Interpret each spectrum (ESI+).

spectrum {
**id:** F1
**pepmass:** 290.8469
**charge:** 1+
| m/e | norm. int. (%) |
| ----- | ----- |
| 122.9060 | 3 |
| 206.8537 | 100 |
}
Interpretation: Reads as inorganic or metal-containing ion. This scan alone may not settle the call. Estimated probability 0.78. Observed at 10.9 min. Energy setting: 35.

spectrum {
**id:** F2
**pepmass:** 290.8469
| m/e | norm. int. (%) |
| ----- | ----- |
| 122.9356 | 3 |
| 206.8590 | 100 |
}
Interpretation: Reads as inorganic or metal-containing ion. This scan alone may not settle the call. Estimated probability 0.78. Observed at 10.9 min. Energy setting: 35.

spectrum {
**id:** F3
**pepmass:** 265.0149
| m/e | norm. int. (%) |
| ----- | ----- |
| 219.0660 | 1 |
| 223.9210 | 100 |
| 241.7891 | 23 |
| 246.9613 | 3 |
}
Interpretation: Reads as inorganic or metal-containing ion. Estimated probability 0.65. Observed at 10.5 min. Energy setting: 35.

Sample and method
Listed for the study as a whole: Petroselinum crispum, blank sample
Acquired on: LTQ-FT (Thermo Fisher Scientific)
Sample metadata: cultivar: Paramount; organism: Petroselinum crispum; tissue: root; treatment: cultivation shelf grown, 34S labeled
Title: LC-MS analysis of parsley
Accession: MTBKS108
